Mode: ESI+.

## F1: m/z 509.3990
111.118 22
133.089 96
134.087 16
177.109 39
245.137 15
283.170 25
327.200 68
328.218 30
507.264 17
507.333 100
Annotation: Best ion formula, uncertain: C27H57O8+. A better scan would help confirm this. Some main peaks are unassigned, so the spectrum may be mixed. Eluted at 393 s.

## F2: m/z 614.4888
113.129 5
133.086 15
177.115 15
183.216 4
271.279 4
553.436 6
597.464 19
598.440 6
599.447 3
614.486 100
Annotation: Best ion formula, uncertain: C31H68NO10+. A better scan would help confirm this. Eluted at 395 s.
Peaks: 133.086 C6H13O3+ | 553.436 C29H61O9+ (C2H7NO lost) | 597.464 C31H65O10+ (NH3 lost) | 614.486 precursor

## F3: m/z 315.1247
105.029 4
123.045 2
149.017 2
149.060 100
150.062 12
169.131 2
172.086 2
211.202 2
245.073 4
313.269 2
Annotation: Likely Diethylene glycol dibenzoate, O=C(OCCOCCOC(=O)c1ccccc1)c1ccccc1 (C18H18O5, [M+H]+). Eluted at 396 s.
Peaks: 149.060 C9H9O2+ (piece *CCOC(=O)c1ccccc1)
Candidates for C18H18O5 [M+H]+, with the chance of each: Diethylene glycol dibenzoate, O=C(OCCOCCOC(=O)c1ccccc1)c1ccccc1, p=0.85 | something else, p=0.15

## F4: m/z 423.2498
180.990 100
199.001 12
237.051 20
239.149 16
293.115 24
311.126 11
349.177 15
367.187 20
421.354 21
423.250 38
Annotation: Likely dibutyl 2-dibutoxyphosphorylbutanedioate, CCCCOC(=O)CC(C(=O)OCCCC)P(=O)(OCCCC)OCCCC (C20H39O7P, [M+H]+). Eluted at 407 s.
Peaks: 180.990 C4H6O6P+ | 237.051 C8H14O6P+ | 293.115 C12H22O6P+ | 311.126 C12H24O7P+ | 349.177 C16H30O6P+ (C4H10O lost) | 367.187 C16H32O7P+ (C4H8 lost) | 423.250 precursor
Candidates for C20H39O7P [M+H]+, with the chance of each: dibutyl 2-dibutoxyphosphorylbutanedioate, CCCCOC(=O)CC(C(=O)OCCCC)P(=O)(OCCCC)OCCCC, p=0.75 | something else, p=0.25

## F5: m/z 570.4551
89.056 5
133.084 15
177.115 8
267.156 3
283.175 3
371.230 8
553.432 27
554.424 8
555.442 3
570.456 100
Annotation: Ion formula C29H64NO9+; adduct and structure open. A better scan would help confirm this. Eluted at 409 s.
Peaks: 133.084 C6H13O3+ | 267.156 C15H23O4+ | 283.175 C12H27O7+ | 371.230 C16H35O9+ | 553.432 C29H61O9+ (NH3 lost) | 554.424 C28H60NO9+ (CH4 lost) | 570.456 precursor

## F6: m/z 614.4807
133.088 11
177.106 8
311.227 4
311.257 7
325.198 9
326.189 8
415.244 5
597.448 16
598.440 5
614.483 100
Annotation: Best ion formula, uncertain: C31H68NO10+. A better scan would help confirm this. Eluted at 409 s.

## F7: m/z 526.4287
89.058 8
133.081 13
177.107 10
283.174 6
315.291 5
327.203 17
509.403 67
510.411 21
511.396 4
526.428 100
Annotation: Best ion formula, uncertain: C27H60NO8+. Another ion of the same compound would help confirm this. Eluted at 411 s.
Peaks: 283.174 C12H27O7+ | 327.203 C14H31O8+ | 509.403 C27H57O8+ (NH3 lost) | 526.428 precursor

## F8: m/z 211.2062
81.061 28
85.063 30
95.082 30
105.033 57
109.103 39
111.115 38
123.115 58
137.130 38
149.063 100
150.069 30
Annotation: By mass alone: 111.115 C8H15+. No formula scored well. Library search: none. Eluted at 417 s.

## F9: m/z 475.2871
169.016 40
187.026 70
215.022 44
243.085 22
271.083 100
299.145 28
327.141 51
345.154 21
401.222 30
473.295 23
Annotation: Best ion formula, uncertain: C24H43O9+. A better scan would help confirm this. Some main peaks are unassigned, so the spectrum may be mixed. Eluted at 417 s.

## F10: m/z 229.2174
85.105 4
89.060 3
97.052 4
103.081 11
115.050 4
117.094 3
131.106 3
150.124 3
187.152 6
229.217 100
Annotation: Ion formula C14H29O2+; adduct and structure open. A better scan would help confirm this. Eluted at 418 s.

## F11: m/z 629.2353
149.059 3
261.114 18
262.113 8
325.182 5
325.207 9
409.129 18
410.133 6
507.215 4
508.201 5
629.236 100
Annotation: Tentatively Diethylene glycol dibenzoate, O=C(OCCOCCOC(=O)c1ccccc1)c1ccccc1 (C18H18O5, [2M+H]+). Another ion of the same compound would help confirm this. Eluted at 418 s.
Peaks: 149.059 C9H9O2+ | 261.114 C15H17O4+ | 409.129 C23H21O7+ | 507.215 C33H31O5+ | 629.236 precursor

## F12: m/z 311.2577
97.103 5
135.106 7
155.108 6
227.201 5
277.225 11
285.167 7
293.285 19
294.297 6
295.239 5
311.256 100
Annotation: Best ion formula, uncertain: C17H36NaO3+. Another ion of the same compound would help confirm this. Eluted at 419 s.

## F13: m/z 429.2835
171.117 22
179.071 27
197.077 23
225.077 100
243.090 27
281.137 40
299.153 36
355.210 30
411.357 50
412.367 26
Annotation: Ion formula C23H41O7+; adduct and structure open. A better scan would help confirm this. Eluted at 427 s.

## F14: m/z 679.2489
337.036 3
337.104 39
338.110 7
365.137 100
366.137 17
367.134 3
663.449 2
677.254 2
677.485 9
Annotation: Ranked ion formulas (unconfirmed): C40H39O10+, score 0.23. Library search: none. Eluted at 429 s.

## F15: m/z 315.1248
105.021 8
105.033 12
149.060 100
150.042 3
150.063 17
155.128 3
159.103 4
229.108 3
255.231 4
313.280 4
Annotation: Likely Diethylene glycol dibenzoate, O=C(OCCOCCOC(=O)c1ccccc1)c1ccccc1 (C18H18O5, [M+H]+). Eluted at 429 s.
Peaks: 105.033 C7H5O+ benzoyl | 149.060 C9H9O2+ (piece *CCOC(=O)c1ccccc1)
Candidates for C18H18O5 [M+H]+, with the chance of each: Diethylene glycol dibenzoate, O=C(OCCOCCOC(=O)c1ccccc1)c1ccccc1, p=0.87 | something else, p=0.13

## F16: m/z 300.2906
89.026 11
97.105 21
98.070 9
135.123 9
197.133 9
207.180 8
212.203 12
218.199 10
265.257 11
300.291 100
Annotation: Ion formula C18H38NO2+; adduct and structure open. A better scan would help confirm this. Eluted at 432 s.

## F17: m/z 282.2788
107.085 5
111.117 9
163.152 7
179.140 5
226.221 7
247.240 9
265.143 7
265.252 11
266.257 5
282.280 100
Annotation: Best ion formula, uncertain: C18H36NO+. Eluted at 433 s.

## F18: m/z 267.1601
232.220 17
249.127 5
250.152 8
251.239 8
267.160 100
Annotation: Best ion formula, uncertain: C15H23O4+. A better scan would help confirm this. Eluted at 433 s.

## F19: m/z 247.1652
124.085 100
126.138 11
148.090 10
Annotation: Ion formula C12H19N6+; adduct and structure open. A better scan would help confirm this. Some main peaks are unassigned, so the spectrum may be mixed. Eluted at 438 s.

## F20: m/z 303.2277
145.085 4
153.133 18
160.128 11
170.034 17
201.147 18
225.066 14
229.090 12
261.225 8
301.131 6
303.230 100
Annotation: Ion formula C18H32NaO2+; adduct and structure open. Another ion of the same compound would help confirm this. Eluted at 439 s.

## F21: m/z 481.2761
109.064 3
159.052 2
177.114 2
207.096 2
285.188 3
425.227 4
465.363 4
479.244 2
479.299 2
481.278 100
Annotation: Ion formula C24H42NaO8+; adduct and structure open. Another ion of the same compound would help confirm this. Eluted at 445 s.

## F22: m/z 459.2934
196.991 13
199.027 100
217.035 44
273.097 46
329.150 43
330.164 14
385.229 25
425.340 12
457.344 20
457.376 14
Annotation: Ion formula C24H43O8+; adduct and structure open. A better scan would help confirm this. Some main peaks are unassigned, so the spectrum may be mixed. Eluted at 448 s.

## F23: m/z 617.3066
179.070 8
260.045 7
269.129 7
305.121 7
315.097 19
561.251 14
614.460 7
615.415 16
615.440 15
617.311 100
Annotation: Mass differences fit C4H8 to 561.251. No formula scored well. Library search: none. Eluted at 451 s.

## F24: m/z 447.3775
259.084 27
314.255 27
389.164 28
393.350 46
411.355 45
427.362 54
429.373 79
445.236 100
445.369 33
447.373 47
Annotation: Best ion formula, uncertain: C29H51O3+. A better scan would help confirm this. Some main peaks are unassigned, so the spectrum may be mixed. Eluted at 453 s.

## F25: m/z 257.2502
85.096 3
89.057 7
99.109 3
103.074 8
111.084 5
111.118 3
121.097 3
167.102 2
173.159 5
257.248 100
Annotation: By mass alone: 111.118 C8H15+. No formula scored well. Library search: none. Eluted at 455 s.

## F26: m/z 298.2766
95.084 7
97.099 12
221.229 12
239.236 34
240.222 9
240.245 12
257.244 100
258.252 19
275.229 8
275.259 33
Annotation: Best ion formula, uncertain: C18H36NO2+. A better scan would help confirm this. Eluted at 458 s.
Peaks: 95.084 C7H11+ | 97.099 C7H13+ | 221.229 C16H29+ (C2H7NO2 lost) | 239.236 C16H31O+ (C2H5NO lost) | 257.244 C16H33O2+ (C2H3N lost)

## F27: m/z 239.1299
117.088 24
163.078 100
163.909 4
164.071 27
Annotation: Best ion formula, uncertain: C13H19O4+. A better scan would help confirm this. Some main peaks are unassigned, so the spectrum may be mixed. Eluted at 460 s.

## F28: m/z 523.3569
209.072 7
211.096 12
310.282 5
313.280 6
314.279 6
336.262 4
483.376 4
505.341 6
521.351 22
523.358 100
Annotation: Ion formula C28H52NaO7+; adduct and structure open. Another ion of the same compound would help confirm this. Eluted at 463 s.

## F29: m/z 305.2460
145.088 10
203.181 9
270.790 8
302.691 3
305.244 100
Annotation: Ion formula C18H34NaO2+; adduct and structure open. Another ion of the same compound would help confirm this. Eluted at 464 s.

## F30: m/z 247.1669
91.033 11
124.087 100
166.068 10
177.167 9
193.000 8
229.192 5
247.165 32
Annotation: Best ion formula, uncertain: C16H23O2+. A better scan would help confirm this. Eluted at 475 s.

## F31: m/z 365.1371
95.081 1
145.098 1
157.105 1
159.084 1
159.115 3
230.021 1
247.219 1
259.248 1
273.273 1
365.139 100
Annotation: Best ion formula, uncertain: C20H22NaO5+. Another ion of the same compound would help confirm this. Eluted at 477 s.

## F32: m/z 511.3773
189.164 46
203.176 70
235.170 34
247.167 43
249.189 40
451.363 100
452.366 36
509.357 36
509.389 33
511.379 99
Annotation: Best ion formula, uncertain: C33H51O4+. A better scan would help confirm this. Some main peaks are unassigned, so the spectrum may be mixed. Eluted at 483 s.

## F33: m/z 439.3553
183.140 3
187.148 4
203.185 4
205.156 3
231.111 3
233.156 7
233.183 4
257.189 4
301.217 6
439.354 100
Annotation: Best ion formula, uncertain: C30H47O2+. A better scan would help confirm this. Eluted at 497 s.

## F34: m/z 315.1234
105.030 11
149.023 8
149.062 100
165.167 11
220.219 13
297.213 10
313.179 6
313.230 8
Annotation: Tentatively Diethylene glycol dibenzoate, O=C(OCCOCCOC(=O)c1ccccc1)c1ccccc1 (C18H18O5, [M+H]+). Some main peaks are unassigned, so the spectrum may be mixed. Eluted at 497 s.

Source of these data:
Source given for the study: environmental samples
Instrument: maXis
Run details: method: reverse phase C18, positive ESI, maXis II; material: soil swab near human cadaver; treatment: cadaver decomposition; setting: semi-arid steppe facility
Title: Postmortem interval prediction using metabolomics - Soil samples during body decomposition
